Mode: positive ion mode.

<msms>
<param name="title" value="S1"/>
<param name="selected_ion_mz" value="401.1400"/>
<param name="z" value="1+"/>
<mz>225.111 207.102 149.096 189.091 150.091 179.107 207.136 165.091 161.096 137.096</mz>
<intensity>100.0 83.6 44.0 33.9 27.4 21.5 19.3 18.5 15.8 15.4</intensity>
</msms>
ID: Tentative composition C16H26NaO10+. This ion alone may not settle the call. RT 126 s.
Assigned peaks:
m/z 225.111 C10H18NaO4+
m/z 207.136 C11H20NaO2+
m/z 207.102 C12H15O3+
m/z 189.091 C12H13O2+
m/z 179.107 C11H15O2+
m/z 165.091 C10H13O2+
m/z 161.096 C11H13O+
m/z 149.096 C10H13O+
m/z 137.096 C9H13O+

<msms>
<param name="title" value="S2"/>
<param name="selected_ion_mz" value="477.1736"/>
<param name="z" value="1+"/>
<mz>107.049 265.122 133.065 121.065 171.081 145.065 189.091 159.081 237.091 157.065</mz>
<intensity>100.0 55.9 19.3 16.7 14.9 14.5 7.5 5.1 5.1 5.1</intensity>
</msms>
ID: Ranked ion formulas (unconfirmed): C24H29O10+ (score 0.21, explains 92%). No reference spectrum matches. RT 137 s.

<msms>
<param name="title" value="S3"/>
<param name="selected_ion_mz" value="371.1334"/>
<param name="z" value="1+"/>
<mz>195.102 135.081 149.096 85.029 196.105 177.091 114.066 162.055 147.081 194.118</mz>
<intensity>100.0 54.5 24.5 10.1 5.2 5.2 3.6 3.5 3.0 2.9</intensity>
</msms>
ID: Ion C17H23O9+, likely [M+H]+ of C17H22O9; structure open. RT 155 s.
Assigned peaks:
m/z 195.102 C11H15O3+
m/z 177.091 C11H13O2+
m/z 149.096 C10H13O+
m/z 135.081 C9H11O+
m/z 85.029 C4H5O2+

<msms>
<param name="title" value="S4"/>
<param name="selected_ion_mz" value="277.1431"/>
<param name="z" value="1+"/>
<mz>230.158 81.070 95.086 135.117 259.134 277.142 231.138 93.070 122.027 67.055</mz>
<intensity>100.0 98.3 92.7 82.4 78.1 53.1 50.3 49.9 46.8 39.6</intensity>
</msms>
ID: Tentative composition C16H21O4+. RT 176 s.
Assigned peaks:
m/z 277.142 C16H21O4+ (precursor)
m/z 259.134 C16H19O3+
m/z 231.138 C15H19O2+
m/z 135.117 C10H15+
m/z 95.086 C7H11+
m/z 93.070 C7H9+
m/z 81.070 C6H9+
m/z 67.055 C5H7+

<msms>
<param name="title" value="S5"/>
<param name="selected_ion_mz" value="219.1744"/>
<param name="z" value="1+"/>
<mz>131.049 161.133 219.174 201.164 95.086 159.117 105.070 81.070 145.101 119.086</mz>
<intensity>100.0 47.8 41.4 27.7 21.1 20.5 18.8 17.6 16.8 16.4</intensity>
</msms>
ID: Composition C15H23O+; not identified further. RT 177 s.
Assigned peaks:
m/z 219.174 C15H23O+ (precursor)
m/z 201.164 C15H21+
m/z 161.133 C12H17+
m/z 159.117 C12H15+
m/z 145.101 C11H13+
m/z 119.086 C9H11+
m/z 105.070 C8H9+
m/z 95.086 C7H11+
m/z 81.070 C6H9+

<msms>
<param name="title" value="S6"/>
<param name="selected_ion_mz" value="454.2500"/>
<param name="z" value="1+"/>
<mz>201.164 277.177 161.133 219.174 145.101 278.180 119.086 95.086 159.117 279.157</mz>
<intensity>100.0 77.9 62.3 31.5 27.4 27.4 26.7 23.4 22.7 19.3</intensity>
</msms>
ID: Low-mass fragments fit 161.133 C12H17+, 159.117 C12H15+, 145.101 C11H13+, 119.086 C9H11+, 95.086 C7H11+. Formula: undetermined. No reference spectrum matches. RT 178 s.

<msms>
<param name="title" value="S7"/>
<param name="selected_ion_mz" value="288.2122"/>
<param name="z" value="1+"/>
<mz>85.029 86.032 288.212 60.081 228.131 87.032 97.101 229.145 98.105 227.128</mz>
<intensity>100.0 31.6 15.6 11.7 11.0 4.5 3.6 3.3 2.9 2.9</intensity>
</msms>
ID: Low-mass fragments fit 85.029 C4H5O2+, 60.081 C3H10N+. Often a marker: 85.029 (the acylcarnitine marker); isomers are possible. Formula: undetermined. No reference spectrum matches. RT 181 s.

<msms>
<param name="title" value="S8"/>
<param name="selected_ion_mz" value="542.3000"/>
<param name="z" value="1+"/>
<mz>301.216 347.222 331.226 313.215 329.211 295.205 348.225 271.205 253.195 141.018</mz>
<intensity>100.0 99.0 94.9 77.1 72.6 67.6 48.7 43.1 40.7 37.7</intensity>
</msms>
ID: Formula: undetermined. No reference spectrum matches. RT 192 s.

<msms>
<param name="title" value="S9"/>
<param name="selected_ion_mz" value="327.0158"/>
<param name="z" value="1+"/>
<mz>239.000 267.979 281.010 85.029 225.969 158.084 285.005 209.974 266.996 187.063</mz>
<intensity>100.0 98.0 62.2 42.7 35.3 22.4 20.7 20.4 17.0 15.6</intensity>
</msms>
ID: Mass differences fit C2H2O to 285.005, CH2O2 to 281.010, C2H4O2 to 266.996. Low-mass fragments fit 85.029 C4H5O2+. Formula: undetermined. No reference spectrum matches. RT 200 s.

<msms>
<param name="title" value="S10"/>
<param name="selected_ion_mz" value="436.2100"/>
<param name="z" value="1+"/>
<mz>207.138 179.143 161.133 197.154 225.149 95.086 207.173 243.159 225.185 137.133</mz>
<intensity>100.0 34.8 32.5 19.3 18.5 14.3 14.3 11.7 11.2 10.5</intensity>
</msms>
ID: Low-mass fragments fit 161.133 C12H17+, 137.133 C10H17+, 95.086 C7H11+. Formula: undetermined. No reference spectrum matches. RT 218 s.

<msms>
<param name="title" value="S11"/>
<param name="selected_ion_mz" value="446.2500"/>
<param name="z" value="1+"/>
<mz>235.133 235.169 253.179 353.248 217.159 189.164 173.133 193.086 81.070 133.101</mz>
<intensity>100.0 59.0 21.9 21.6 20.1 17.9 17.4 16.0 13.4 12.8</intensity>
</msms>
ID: Low-mass fragments fit 173.133 C13H17+, 133.101 C10H13+, 81.070 C6H9+. Formula: undetermined. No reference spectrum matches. RT 220 s.

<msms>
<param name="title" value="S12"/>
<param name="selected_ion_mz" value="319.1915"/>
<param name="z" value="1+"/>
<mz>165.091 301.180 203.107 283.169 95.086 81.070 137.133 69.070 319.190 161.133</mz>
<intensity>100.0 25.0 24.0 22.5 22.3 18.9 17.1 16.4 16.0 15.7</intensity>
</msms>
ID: Ion C19H27O4+, likely [M+H]+ of C19H26O4; structure open. RT 224 s.
Chance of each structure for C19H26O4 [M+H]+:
Cc1c(C)c2c(c(C)c1O)C=CC(C)(CCCC(C)C(=O)O)O2 (in silico) 0.12
something else 0.88
Assigned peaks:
m/z 319.190 C19H27O4+ (precursor)
m/z 301.180 C19H25O3+
m/z 283.169 C19H23O2+
m/z 203.107 C13H15O2+
m/z 165.091 C10H13O2+
m/z 161.133 C12H17+
m/z 137.133 C10H17+
m/z 95.086 C7H11+
m/z 81.070 C6H9+
m/z 69.070 C5H9+

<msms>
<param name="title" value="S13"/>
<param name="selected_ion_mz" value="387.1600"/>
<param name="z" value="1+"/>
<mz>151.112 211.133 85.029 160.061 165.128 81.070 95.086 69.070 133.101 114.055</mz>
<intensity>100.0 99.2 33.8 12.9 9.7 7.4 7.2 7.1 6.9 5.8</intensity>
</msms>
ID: Low-mass fragments fit 151.112 C10H15O+, 133.101 C10H13+, 114.055 C5H8NO2+, 95.086 C7H11+, 85.029 C4H5O2+, 81.070 C6H9+, 69.070 C5H9+. Ranked ion formulas (unconfirmed): C13H27N2O11+ (score 0.31, explains 94%). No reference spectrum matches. RT 233 s.

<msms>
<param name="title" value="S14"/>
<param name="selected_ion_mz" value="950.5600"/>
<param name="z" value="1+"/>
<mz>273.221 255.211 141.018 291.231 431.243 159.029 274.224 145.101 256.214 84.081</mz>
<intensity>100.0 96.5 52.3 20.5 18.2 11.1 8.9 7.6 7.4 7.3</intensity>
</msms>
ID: Low-mass fragments fit 145.101 C11H13+, 84.081 C5H10N+. Formula: undetermined. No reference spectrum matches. RT 238 s.

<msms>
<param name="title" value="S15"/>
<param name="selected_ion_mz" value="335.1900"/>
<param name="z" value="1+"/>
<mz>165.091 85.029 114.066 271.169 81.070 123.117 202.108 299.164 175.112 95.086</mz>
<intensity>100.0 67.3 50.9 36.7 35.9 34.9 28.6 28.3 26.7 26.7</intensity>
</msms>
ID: Low-mass fragments fit 123.117 C9H15+, 95.086 C7H11+, 85.029 C4H5O2+, 81.070 C6H9+. Formula: undetermined. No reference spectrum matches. RT 240 s.

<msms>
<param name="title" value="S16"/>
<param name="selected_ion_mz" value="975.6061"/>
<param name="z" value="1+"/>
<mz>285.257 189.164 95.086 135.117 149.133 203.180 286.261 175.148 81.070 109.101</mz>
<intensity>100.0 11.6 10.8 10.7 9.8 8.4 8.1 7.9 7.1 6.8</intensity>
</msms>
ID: Tentative composition C54H87O15+. This ion alone may not settle the call. RT 249 s.
Assigned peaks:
m/z 285.257 C21H33+
m/z 203.180 C15H23+
m/z 189.164 C14H21+
m/z 175.148 C13H19+
m/z 149.133 C11H17+
m/z 135.117 C10H15+
m/z 109.101 C8H13+
m/z 95.086 C7H11+
m/z 81.070 C6H9+

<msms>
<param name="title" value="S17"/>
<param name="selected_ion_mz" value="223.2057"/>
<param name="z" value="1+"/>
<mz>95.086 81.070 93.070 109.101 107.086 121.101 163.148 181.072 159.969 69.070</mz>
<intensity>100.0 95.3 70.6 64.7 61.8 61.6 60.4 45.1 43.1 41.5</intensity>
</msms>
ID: Tentatively Cedrol, CC1CCC2C(C)(C)C3CC12CCC3(C)O (C15H26O, [M+H]+). RT 255 s.
Chance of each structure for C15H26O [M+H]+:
Cedrol, CC1CCC2C(C)(C)C3CC12CCC3(C)O 0.67
3,6,11-trimethyldodeca-1,6,10-trien-3-ol, C=CC(C)(O)CCC(C)=CCCC=C(C)C 0.07
nerolidol, C=CC(C)(O)CCC=C(C)CCC=C(C)C 0.05
Bisabolol, CC(C)=CCCC(C)(O)C1CC=C(C)CC1 0.04
3-ethenyl-3,7-dimethyl-2-prop-1-en-2-yloct-6-en-1-ol, C=CC(C)(CCC=C(C)C)C(CO)C(=C)C 0.03
something else 0.14
Assigned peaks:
m/z 163.148 C12H19+
m/z 121.101 C9H13+
m/z 109.101 C8H13+
m/z 107.086 C8H11+
m/z 95.086 C7H11+
m/z 93.070 C7H9+
m/z 81.070 C6H9+
m/z 69.070 C5H9+

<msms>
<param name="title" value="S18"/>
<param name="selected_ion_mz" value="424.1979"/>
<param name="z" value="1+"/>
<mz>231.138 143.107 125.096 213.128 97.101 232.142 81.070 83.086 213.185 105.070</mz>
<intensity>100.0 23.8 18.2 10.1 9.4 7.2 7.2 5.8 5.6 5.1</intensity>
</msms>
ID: Low-mass fragments fit 105.070 C8H9+, 97.101 C7H13+, 83.086 C6H11+, 81.070 C6H9+. Ranked ion formulas (unconfirmed): C21H30NO8+ (score 0.30, explains 95%). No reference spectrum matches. RT 265 s.

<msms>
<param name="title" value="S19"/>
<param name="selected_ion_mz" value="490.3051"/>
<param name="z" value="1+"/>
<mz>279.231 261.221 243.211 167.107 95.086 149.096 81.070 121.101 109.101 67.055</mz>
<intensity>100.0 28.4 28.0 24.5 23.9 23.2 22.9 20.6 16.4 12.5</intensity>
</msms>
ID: Low-mass fragments fit 149.096 C10H13O+, 121.101 C9H13+, 109.101 C8H13+, 95.086 C7H11+, 81.070 C6H9+, 67.055 C5H7+. Formula: undetermined. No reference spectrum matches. RT 266 s.

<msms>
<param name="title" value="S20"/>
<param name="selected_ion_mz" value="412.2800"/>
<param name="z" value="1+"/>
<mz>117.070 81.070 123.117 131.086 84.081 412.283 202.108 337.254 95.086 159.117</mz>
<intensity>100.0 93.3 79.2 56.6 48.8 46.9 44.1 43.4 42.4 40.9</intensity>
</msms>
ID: Low-mass fragments fit 159.117 C12H15+, 131.086 C10H11+, 123.117 C9H15+, 117.070 C9H9+, 95.086 C7H11+, 84.081 C5H10N+, 81.070 C6H9+. Often a marker: 84.081 (lysine or pipecolate immonium); isomers are possible. Ranked ion formulas (unconfirmed): C21H38N3O5+ (score 0.29, explains 86%). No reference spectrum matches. RT 272 s.

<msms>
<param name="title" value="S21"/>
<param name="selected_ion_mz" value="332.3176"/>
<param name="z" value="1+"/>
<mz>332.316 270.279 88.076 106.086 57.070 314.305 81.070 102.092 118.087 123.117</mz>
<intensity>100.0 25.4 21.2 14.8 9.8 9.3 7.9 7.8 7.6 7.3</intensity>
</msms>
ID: Tentative composition C19H42NO3+. A better scan would help confirm this. RT 272 s.
Assigned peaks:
m/z 332.316 C19H42NO3+ (precursor)
m/z 314.305 C19H40NO2+
m/z 270.279 C17H36NO+
m/z 123.117 C9H15+
m/z 81.070 C6H9+
m/z 57.070 C4H9+

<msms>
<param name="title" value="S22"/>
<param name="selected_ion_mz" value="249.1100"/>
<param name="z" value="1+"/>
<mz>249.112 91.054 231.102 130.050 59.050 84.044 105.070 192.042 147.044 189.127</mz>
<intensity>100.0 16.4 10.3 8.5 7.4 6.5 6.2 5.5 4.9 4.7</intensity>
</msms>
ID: Low-mass fragments fit 130.050 C5H8NO3+, 105.070 C8H9+, 91.054 C7H7+, 84.044 C4H6NO+, 59.050 C3H7O+. Often a marker: 91.054 (benzyl or tropylium), 84.044 (glutamate or glutamine fragment); isomers are possible. Formula: undetermined. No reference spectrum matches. RT 286 s.

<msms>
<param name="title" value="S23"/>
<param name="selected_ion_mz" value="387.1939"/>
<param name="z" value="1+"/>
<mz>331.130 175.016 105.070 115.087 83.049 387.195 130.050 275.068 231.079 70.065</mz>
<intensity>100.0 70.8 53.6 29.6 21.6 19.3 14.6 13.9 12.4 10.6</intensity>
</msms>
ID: Mass differences fit C4H8 to 331.130. Low-mass fragments fit 130.050 C5H8NO3+, 115.087 C5H11N2O+, 105.070 C8H9+, 83.049 C5H7O+, 70.065 C4H8N+. Formula: undetermined. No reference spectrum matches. RT 286 s.

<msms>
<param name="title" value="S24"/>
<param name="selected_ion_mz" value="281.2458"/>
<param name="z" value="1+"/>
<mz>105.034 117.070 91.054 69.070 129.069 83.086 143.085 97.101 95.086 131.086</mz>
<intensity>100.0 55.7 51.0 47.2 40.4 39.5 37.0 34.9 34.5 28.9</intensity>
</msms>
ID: Tentative composition C18H33O2+. This ion alone may not settle the call. RT 317 s.
Assigned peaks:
m/z 131.086 C10H11+
m/z 117.070 C9H9+
m/z 97.101 C7H13+
m/z 95.086 C7H11+
m/z 91.054 C7H7+
m/z 83.086 C6H11+
m/z 69.070 C5H9+

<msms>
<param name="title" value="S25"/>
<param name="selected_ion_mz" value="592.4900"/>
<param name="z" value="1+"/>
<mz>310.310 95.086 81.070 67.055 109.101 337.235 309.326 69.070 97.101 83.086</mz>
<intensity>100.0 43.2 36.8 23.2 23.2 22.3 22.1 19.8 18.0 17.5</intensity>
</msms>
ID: Tentative composition C36H66NO5+. RT 362 s.
Assigned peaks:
m/z 310.310 C20H40NO+
m/z 109.101 C8H13+
m/z 97.101 C7H13+
m/z 95.086 C7H11+
m/z 83.086 C6H11+
m/z 81.070 C6H9+
m/z 69.070 C5H9+
m/z 67.055 C5H7+

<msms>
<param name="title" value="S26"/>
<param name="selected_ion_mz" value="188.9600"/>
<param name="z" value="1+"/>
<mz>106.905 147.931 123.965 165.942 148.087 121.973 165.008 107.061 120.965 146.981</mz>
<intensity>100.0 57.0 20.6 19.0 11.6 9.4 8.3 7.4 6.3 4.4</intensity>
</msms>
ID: Likely inorganic or metal-containing ion. RT 392 s.

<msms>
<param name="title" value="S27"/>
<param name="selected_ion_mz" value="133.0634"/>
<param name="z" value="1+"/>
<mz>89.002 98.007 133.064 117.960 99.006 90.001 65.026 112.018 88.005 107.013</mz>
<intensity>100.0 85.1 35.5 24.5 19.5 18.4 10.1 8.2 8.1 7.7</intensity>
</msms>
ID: Formula: undetermined. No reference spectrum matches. RT 419 s.

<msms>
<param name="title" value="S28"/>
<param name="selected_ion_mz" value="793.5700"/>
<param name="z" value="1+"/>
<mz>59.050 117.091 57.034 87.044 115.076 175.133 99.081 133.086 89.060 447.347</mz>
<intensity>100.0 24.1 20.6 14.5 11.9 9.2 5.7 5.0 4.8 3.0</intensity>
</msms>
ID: Low-mass fragments fit 117.091 C6H13O2+, 115.076 C6H11O2+, 99.081 C6H11O+, 87.044 C4H7O2+, 59.050 C3H7O+, 57.034 C3H5O+. Formula: undetermined. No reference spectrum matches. RT 433 s.

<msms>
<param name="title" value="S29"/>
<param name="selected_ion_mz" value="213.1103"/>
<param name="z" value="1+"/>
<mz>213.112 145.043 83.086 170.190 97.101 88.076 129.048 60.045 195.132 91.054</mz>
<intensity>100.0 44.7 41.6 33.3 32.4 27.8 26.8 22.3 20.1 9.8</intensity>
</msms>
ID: Low-mass fragments fit 97.101 C7H13+, 91.054 C7H7+, 88.076 C4H10NO+, 83.086 C6H11+, 60.045 C2H6NO+. Often a marker: 91.054 (benzyl or tropylium); isomers are possible. Formula: undetermined. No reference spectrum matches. RT 437 s.

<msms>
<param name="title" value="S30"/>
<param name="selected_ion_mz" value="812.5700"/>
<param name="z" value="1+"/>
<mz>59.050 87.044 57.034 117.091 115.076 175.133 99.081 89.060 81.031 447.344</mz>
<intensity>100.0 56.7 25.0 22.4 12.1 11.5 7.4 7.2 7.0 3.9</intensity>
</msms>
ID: Low-mass fragments fit 115.076 C6H11O2+, 99.081 C6H11O+, 89.060 C4H9O2+, 87.044 C4H7O2+, 59.050 C3H7O+, 57.034 C3H5O+. Formula: undetermined. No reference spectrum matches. RT 438 s.

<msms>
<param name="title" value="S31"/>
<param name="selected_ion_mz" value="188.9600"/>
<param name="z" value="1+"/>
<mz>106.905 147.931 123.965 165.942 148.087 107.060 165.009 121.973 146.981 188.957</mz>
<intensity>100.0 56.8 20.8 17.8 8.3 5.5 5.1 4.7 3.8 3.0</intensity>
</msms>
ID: Likely inorganic or metal-containing ion. RT 452 s.

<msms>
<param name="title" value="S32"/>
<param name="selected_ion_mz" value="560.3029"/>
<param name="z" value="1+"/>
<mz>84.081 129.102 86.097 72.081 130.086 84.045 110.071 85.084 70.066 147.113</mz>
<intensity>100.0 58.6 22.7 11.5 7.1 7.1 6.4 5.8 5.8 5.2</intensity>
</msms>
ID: Low-mass fragments fit 110.071 C5H8N3+, 86.097 C5H12N+, 84.081 C5H10N+, 84.045 C4H6NO+, 72.081 C4H10N+, 70.066 C4H8N+. Often a marker: 86.097 (leucine or isoleucine immonium), 84.081 (lysine or pipecolate immonium); isomers are possible. Formula: undetermined. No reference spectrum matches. RT 472 s.

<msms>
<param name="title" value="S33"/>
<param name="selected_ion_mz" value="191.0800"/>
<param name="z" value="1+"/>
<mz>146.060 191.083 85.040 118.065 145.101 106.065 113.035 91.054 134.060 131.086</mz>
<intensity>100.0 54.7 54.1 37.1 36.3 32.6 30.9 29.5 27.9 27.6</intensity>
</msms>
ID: Low-mass fragments fit 118.065 C8H8N+, 113.035 C4H5N2O2+, 106.065 C7H8N+, 91.054 C7H7+, 85.040 C3H5N2O+. Often a marker: 91.054 (benzyl or tropylium); isomers are possible. Formula: undetermined. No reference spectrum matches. RT 531 s.

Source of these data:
Sample origin: Homo sapiens
Instrument: Q Exactive
Preparation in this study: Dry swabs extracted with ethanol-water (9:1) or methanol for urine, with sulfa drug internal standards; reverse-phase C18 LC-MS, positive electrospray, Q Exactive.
Extract: methanol
Material: urine
Method: C18 positive ESI, Q Exactive
Clinical group: healthy
Title: Amerindians UrbanizationGradient
